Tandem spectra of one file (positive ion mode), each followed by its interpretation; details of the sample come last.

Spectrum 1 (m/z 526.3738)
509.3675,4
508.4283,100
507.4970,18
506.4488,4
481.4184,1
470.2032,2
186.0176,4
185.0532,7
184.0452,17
Ion formula probably C26H55NO7P+. What was isolated is the M+2 isotope of that ion. Retention time: 21.1 min.

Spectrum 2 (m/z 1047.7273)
538.3836,1
525.3713,2
524.3680,100
506.3575,20 [C26H53NO6P+]
341.3031,2
258.1086,3
184.0721,90 [C5H15NO4P+]
124.9990,2
104.1065,61 [C5H14NO+]
The ion is C52H109N2O14P2+. Class: Glycerophospholipids. (p = 0.99). Retention time: 21.2 min.

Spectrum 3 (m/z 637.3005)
637.3013,11 [C33H51O8P2+ precursor]
581.2391,100 [C29H43O8P2+ loss of C4H8]
525.1767,44 [C25H35O8P2+]
469.1143,5 [C21H27O8P2+]
393.0842,17 [C15H23O8P2+]
337.0217,8 [C11H15O8P2+]
295.1079,1
239.0451,2
184.0720,4
147.1158,2
[M+H]+ of C33H50O8P2; best candidate, uncertain: CC(C)(C)c1ccc(OP2(=O)OCC3(CO2)COP(=O)(Oc2ccc(C(C)(C)C)cc2C(C)(C)C)OC3)c(C(C)(C)C)c1. A better scan would help confirm this. (p = 0.60). Retention time: 21.3 min.
Structure candidates for C33H50O8P2 [M+H]+, most likely first: CC(C)(C)c1ccc(OP2(=O)OCC3(CO2)COP(=O)(Oc2ccc(C(C)(C)C)cc2C(C)(C)C)OC3)c(C(C)(C)C)c1 0.60; none of these 0.40

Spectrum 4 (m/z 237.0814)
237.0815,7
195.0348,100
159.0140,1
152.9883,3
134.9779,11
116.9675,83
Reads as calcium adduct ion (CaC8H21O3S+). (p = 0.93). Retention time: 21.3 min.

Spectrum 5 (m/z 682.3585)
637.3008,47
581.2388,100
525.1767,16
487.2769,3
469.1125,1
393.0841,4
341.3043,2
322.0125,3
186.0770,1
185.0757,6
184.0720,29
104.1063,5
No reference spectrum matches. No confident formula. Mass differences fit C2H7N to 637.3008. Fragments with one fitting formula: 104.1063 C5H14NO+. Retention time: 21.3 min.

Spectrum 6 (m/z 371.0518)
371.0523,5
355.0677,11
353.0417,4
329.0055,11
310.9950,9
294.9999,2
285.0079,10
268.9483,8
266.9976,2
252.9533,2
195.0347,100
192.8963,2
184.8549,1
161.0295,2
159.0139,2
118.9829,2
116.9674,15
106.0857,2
Reads as metal adduct ion. A better scan would help confirm this. (p = 0.76). Retention time: 21.5 min.

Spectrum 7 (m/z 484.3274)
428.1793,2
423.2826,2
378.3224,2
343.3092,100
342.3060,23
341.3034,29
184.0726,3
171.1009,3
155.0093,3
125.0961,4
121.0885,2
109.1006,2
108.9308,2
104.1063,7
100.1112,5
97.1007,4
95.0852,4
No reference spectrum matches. No confident formula. Mass differences fit C2H8NO4P to 343.3092. Fragments with one fitting formula: 104.1063 C5H14NO+, 100.1112 C6H14N+. Retention time: 21.6 min.

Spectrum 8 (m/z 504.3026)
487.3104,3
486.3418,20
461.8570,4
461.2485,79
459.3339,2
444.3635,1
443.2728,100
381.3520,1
Likely the lipid LPE 18:0 (C23H48NO7P, [M+Na]+). A better scan would help confirm this. (p = 0.89). Retention time: 21.7 min.

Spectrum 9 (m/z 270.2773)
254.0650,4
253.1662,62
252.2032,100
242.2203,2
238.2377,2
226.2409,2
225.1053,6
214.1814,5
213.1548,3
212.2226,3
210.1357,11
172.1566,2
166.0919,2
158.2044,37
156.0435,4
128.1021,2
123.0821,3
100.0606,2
Ion formula probably C17H36NO+. Some main peaks are unassigned, so the spectrum may be mixed. Retention time: 21.9 min.

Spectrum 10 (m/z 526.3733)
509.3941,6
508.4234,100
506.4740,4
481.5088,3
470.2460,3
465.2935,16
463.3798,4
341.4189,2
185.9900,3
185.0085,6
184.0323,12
Ion formula probably C26H55NO7P+. What was isolated is the M+2 isotope of that ion. Retention time: 22.2 min.

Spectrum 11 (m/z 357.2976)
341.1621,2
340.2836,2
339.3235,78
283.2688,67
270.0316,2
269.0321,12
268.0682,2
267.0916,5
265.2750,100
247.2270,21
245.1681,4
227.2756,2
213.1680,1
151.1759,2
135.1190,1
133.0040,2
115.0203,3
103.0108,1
The ion is C21H41O4+. A better scan would help confirm this. Some main peaks are unassigned, so the spectrum may be mixed. Retention time: 22.2 min.

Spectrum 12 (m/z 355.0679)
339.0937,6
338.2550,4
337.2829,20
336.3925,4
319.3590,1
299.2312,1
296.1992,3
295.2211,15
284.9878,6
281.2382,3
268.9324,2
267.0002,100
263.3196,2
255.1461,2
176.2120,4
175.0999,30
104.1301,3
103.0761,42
Reads as siloxane background ion. A better scan would help confirm this. (p = 0.93). Retention time: 22.3 min.

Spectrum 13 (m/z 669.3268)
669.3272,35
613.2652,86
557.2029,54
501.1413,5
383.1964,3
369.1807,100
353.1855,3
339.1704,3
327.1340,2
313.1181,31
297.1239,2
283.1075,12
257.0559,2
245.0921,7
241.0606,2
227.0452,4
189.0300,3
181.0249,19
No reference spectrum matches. Ranked ion formulas (unconfirmed): C41H46N2NaO5+, score 0.14. Mass differences fit C4H8 to 613.2652. Retention time: 22.4 min.

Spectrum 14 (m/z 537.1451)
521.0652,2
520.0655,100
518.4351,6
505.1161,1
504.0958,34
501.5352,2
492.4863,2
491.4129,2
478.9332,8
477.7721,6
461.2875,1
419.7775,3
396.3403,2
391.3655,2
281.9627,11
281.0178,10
Reads as siloxane background ion. A better scan would help confirm this. (p = 0.93). Retention time: 22.4 min.

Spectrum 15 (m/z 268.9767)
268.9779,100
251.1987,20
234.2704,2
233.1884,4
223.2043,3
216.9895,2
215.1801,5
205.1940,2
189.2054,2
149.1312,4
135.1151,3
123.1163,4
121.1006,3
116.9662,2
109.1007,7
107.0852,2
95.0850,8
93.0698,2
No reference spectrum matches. No confident formula. Retention time: 22.4 min.

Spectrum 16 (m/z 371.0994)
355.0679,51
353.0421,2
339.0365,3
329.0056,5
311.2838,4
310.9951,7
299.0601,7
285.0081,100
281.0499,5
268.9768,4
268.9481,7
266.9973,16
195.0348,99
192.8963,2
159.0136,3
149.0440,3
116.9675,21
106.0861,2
Reads as siloxane background ion. (p = 0.95). Retention time: 22.4 min.

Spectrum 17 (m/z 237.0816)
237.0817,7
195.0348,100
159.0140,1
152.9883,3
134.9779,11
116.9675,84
Reads as calcium adduct ion (CaC8H21O3S+). (p = 0.93). Retention time: 22.5 min.

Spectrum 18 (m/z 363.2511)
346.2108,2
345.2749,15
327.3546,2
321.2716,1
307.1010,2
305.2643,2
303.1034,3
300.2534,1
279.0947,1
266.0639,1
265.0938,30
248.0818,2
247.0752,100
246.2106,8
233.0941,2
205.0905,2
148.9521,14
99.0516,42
Ion formula probably C22H35O4+. A better scan would help confirm this. Some main peaks are unassigned, so the spectrum may be mixed. Retention time: 23.0 min.

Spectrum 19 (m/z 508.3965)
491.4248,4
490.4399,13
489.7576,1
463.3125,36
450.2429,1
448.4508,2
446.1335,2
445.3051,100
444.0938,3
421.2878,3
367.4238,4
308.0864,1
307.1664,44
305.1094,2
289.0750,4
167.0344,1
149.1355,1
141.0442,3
Ion formula probably C30H54NO5+. A better scan would help confirm this. Some main peaks are unassigned, so the spectrum may be mixed. Retention time: 23.0 min.

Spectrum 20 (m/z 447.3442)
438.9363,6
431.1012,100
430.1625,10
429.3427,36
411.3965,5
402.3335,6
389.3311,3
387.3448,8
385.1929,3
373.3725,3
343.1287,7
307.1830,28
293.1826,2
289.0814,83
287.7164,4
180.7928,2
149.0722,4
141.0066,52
Ion formula probably C28H47O4+. A better scan would help confirm this. Some main peaks are unassigned, so the spectrum may be mixed. Retention time: 23.1 min.

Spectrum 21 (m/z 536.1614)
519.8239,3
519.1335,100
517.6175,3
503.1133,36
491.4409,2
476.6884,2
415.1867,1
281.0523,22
Reads as siloxane background ion. A better scan would help confirm this. (p = 0.93). Retention time: 23.1 min.

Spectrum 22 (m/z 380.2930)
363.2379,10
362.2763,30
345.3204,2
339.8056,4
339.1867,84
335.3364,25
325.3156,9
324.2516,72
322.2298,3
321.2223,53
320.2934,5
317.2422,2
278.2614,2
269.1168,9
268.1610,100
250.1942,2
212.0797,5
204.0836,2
The ion is C26H38NO+. A better scan would help confirm this. Some main peaks are unassigned, so the spectrum may be mixed. Retention time: 23.2 min.

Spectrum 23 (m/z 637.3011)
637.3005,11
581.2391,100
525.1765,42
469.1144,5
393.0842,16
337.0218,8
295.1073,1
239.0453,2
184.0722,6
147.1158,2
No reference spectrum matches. Ranked ion formulas (unconfirmed): C27H50NaO15+, score 0.43. Mass differences fit C4H8 to 581.2391. Retention time: 23.3 min.

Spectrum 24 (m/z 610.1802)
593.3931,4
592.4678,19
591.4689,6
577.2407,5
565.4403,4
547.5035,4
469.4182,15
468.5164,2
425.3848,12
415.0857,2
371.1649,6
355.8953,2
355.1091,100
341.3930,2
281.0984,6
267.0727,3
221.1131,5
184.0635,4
Reads as siloxane background ion. A better scan would help confirm this. (p = 0.93). Retention time: 23.5 min.

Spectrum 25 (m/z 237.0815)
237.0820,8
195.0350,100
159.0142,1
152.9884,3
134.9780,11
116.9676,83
Reads as calcium adduct ion (CaC8H21O3S+). (p = 0.93). Retention time: 23.6 min.

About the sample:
Sample origin: Mus musculus
Instrument: LTQ Orbitrap Velos Pro
Preparation in this study: Lung homogenized in ammonium bicarbonate; MPLEx chloroform/methanol extraction, lipid (organic) phase analysed by LC-MS/MS on LTQ Orbitrap Velos Pro, positive mode.
Sample metadata: time: 7 days; material: lung; method: lipidomics LC-MS/MS positive mode, LTQ Orbitrap Velos Pro
Project: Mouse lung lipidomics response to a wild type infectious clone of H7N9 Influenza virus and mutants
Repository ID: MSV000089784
